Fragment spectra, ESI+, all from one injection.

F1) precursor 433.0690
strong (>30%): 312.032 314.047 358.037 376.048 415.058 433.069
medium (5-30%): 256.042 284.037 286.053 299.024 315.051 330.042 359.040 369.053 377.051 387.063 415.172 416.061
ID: Reads as iron adduct ion (FeC18H21N2O7+). Elutes at 267 s.

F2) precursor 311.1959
strong (>30%): 86.096 [C5H12N+] 265.191 [C15H25N2O2+ (CH2O2 lost)] 311.196 [C16H27N2O4+ precursor]
medium (5-30%): 138.128 [C9H16N+] 220.169 [C14H22NO+ (C2H5NO3 lost)] 266.174 [C15H24NO3+ (CH3NO lost)] 283.201 [C15H27N2O3+ (CO lost)]
weak (<5%): 69.070 [C5H9+] 152.107 [C9H14NO+] 156.102 [C8H14NO2+] 197.128 [C10H17N2O2+] 198.112 [C10H16NO3+] 266.195
ID: Ion formula probably C16H27N2O4+. This scan alone may not settle the call. Elutes at 264 s.

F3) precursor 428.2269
strong (>30%): 85.065 [C5H9O+] 167.070 [C9H11O3+] 195.065 [C10H11O4+] 213.075 [C10H13O5+] 329.175 [C20H25O4+ (CH9NO4 lost)] 347.184 [C20H27O5+ (CH7NO3 lost)] 357.168 [C21H25O5+ (H9NO3 lost)] 375.179 [C21H27O6+ (2 H2O + NH3 lost)] 386.176
medium (5-30%): 67.054 [C5H7+] 81.070 [C6H9+] 87.044 [C4H7O2+] 93.070 [C7H9+] 95.049 [C6H7O+] 95.085 [C7H11+] 99.044 [C5H7O2+] 107.085 [C8H11+] 109.065 [C7H9O+] 113.059 [C6H9O2+] 115.039 [C5H7O3+] 119.085 [C9H11+] 133.101 [C10H13+] 145.101 [C11H13+] 147.117 [C11H15+] 157.101 [C12H13+] 159.116 [C12H15+] 231.086 [C10H15O6+] 247.131 267.174 [C19H23O+] 282.153 285.184 [C19H25O2+] 289.177 311.164 [C20H23O3+] 387.175 393.188 409.272
ID: C21H34NO8+; most likely C21H30O8 as [M+NH4]+. No structure assigned. Elutes at 261 s.

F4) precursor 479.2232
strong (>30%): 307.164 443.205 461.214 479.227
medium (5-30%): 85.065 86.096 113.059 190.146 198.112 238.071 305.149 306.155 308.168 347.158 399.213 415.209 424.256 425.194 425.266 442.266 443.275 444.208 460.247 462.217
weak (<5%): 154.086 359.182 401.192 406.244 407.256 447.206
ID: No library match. Formula: undetermined. By mass alone: 113.059 C6H9O2+, 86.096 C5H12N+, 85.065 C5H9O+. Commonly read as 86.096 (leucine or isoleucine immonium), though other structures fit. Elutes at 266 s.

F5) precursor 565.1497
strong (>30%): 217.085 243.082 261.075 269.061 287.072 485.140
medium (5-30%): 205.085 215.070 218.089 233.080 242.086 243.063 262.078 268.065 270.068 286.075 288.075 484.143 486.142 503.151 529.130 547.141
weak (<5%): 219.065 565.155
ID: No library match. Formula candidates: C21H29N2O16+, score 0.89. The first would be C21H28N2O16 as [M+H]+. If C21H29N2O16+: fragments: 547.141 C21H27N2O15+, 529.130 C21H25N2O14+, 503.151 C20H27N2O13+, 485.140 C20H25N2O12+, 287.072 C7H15N2O10+, 286.075 C8H16NO10+, 269.061 C7H13N2O9+, 268.065 C8H14NO9+, 261.075 C14H13O5+, 243.082 C6H15N2O8+, 242.086 C7H16NO8+, 233.080 C13H13O4+, 219.065 C12H11O4+, 217.085 C13H13O3+, 215.070 C13H11O3+, 205.085 C12H13O3+. Neutral losses: H2O to 547.141, 2 H2O to 529.130. Elutes at 263 s.

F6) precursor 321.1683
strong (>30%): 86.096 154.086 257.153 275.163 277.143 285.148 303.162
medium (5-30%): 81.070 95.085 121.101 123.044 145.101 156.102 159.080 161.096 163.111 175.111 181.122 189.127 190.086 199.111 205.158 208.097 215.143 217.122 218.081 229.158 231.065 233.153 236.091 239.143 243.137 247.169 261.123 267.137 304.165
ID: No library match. Formula: undetermined. Neutral losses: 2 H2O to 285.148, CH2O2 to 275.163, CH2O2 + H2O to 257.153, C2H2O3 to 247.169. By mass alone: 163.111 C11H15O+, 156.102 C8H14NO2+, 154.086 C8H12NO2+, 145.101 C11H13+, 123.044 C7H7O2+, 95.085 C7H11+, 86.096 C5H12N+, 81.070 C6H9+. Commonly read as 86.096 (leucine or isoleucine immonium), though other structures fit. Elutes at 263 s.

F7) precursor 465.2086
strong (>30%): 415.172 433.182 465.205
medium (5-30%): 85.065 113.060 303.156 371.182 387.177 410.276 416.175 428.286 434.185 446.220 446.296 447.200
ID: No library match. Formula: undetermined. Neutral losses: CH4O to 433.182, C6H10O5 to 303.156. By mass alone: 113.060 C6H9O2+, 85.065 C5H9O+. Elutes at 262 s.

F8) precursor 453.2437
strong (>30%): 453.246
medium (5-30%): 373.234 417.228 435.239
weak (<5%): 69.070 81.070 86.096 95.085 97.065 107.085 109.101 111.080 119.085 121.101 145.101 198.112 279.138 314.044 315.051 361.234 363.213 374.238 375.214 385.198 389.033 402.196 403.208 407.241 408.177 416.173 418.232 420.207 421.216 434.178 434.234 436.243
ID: C22H38NaO8+; most likely C22H38O8 as [M+Na]+. No structure assigned. Elutes at 265 s.

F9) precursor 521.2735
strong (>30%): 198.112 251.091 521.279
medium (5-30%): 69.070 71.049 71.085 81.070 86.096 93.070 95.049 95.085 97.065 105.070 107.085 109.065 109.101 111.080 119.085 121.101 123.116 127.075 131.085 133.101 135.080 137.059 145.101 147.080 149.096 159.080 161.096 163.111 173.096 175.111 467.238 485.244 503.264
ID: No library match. Formula candidates: C29H37N4O5+, score 0.14. Neutral losses: H2O to 503.264. By mass alone: 163.111 C11H15O+, 149.096 C10H13O+, 145.101 C11H13+, 135.080 C9H11O+, 133.101 C10H13+, 131.085 C10H11+, 127.075 C7H11O2+, 123.116 C9H15+, 119.085 C9H11+, 111.080 C7H11O+, 109.101 C8H13+, 109.065 C7H9O+, 107.085 C8H11+, 105.070 C8H9+, 97.065 C6H9O+, 95.085 C7H11+, 95.049 C6H7O+, 93.070 C7H9+, 86.096 C5H12N+, 81.070 C6H9+, 71.085 C5H11+, 71.049 C4H7O+, 69.070 C5H9+. Commonly read as 86.096 (leucine or isoleucine immonium), though other structures fit. Elutes at 266 s.

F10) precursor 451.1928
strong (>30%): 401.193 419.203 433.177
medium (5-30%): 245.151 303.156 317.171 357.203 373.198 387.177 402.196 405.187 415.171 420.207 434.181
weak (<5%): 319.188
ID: C21H32NaO9+; most likely C21H32O9 as [M+Na]+. No structure assigned. Elutes at 262 s.

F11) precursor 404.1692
strong (>30%): 145.101 [C11H13+] 173.096 [C12H13O+] 257.044 [C14H9O5+] 360.143 [C19H22NO6+ (C2H4O lost)]
medium (5-30%): 81.070 [C6H9+] 85.028 [C4H5O2+] 95.085 [C7H11+] 107.085 [C8H11+] 109.101 [C8H13+] 119.085 [C9H11+] 133.101 [C10H13+] 147.116 [C11H15+] 157.101 [C12H13+] 159.080 [C11H11O+] 159.116 [C12H15+] 187.148 [C14H19+] 201.164 [C15H21+] 226.107 [C11H16NO4+] 229.158 [C16H21O+] 231.064 [C13H11O4+] 236.089 241.156 243.136 247.060 [C13H11O5+] 261.185 275.055 [C14H11O6+] 289.179 [C18H25O3+] 309.184 327.195 342.133 [C19H20NO5+ (C2H6O2 lost)] 361.147 363.072 385.206 386.206 387.176 404.174 [C21H26NO7+ precursor]
ID: Ion formula probably C21H26NO7+. Elutes at 263 s.

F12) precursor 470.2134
strong (>30%): 426.188 [C22H29NNaO6+ (C2H4O lost)] 470.214 [C24H33NNaO7+ precursor]
medium (5-30%): 316.139 [C14H22NO7+] 427.191
weak (<5%): 315.131 330.155 [C15H24NO7+] 379.211 [C21H31O6+ (C3H2NNaO lost)]
ID: C24H33NNaO7+; most likely C24H33NO7 as [M+Na]+. No structure assigned. Elutes at 262 s.

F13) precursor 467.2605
strong (>30%): 467.263 [C23H40NaO8+ precursor]
medium (5-30%): 355.223 417.225 449.252
weak (<5%): 113.023 [C5H5O3+] 157.013 [C6H5O5+] 193.083 [C9H14NaO3+] 197.042 [C7H10NaO5+] 223.057 [C9H12NaO5+] 255.085 [C12H15O6+] 273.076 283.202 [C18H28NaO+] 319.151 [C16H24NaO5+] 333.167 [C17H26NaO5+] 356.226 387.251 [C22H36NaO4+ (CH4O4 lost)] 418.229 435.195 450.256
ID: C23H40NaO8+; most likely C23H40O8 as [M+Na]+. No structure assigned. Elutes at 267 s.

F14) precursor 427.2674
strong (>30%): 95.049 [C6H7O+] 113.096 [C7H13O+]
medium (5-30%): 67.054 [C5H7+] 81.070 [C6H9+] 85.065 [C5H9O+] 93.070 [C7H9+] 95.085 [C7H11+] 105.070 [C8H9+] 107.085 [C8H11+] 109.065 [C7H9O+] 109.101 [C8H13+] 113.060 [C6H9O2+] 119.085 [C9H11+] 121.065 [C8H9O+] 121.101 123.117 [C9H15+] 125.096 [C8H13O+] 133.101 [C10H13+] 135.117 [C10H15+] 139.111 [C9H15O+] 145.101 [C11H13+] 147.117 [C11H15+] 159.117 [C12H15+] 161.096 [C11H13O+] 161.132 [C12H17+] 173.132 [C13H17+] 179.143 [C12H19O+] 189.163 [C14H21+] 195.065 [C10H11O4+] 289.216 [C19H29O2+] 357.169 375.179 377.232 [C22H33O5+ (CH6O2 lost)] 386.176 409.272 427.270 [C23H39O7+ precursor]
ID: Ion formula probably C23H39O7+. Another ion of the same compound would help confirm this. Elutes at 267 s.

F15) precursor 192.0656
strong (>30%): 174.055 [C10H8NO2+ (H2O lost)] 192.065 [C10H10NO3+ precursor]
weak (<5%): 164.064 175.058
ID: Composition C10H10NO3+; not identified further. This scan alone may not settle the call. Elutes at 266 s.

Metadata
Organism or sample type: Alternaria
Instrument: Q Exactive
Study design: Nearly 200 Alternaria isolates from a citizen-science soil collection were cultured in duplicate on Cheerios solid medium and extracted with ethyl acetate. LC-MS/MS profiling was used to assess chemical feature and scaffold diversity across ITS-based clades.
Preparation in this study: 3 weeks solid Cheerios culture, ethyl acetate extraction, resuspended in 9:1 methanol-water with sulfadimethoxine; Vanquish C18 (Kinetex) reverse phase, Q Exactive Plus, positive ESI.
Material: fungal culture extract
Method: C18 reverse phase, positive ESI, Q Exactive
Extract: ethyl acetate
Time: 3 weeks
Dataset: Chemical and Genetic Fungal Diversity
Repository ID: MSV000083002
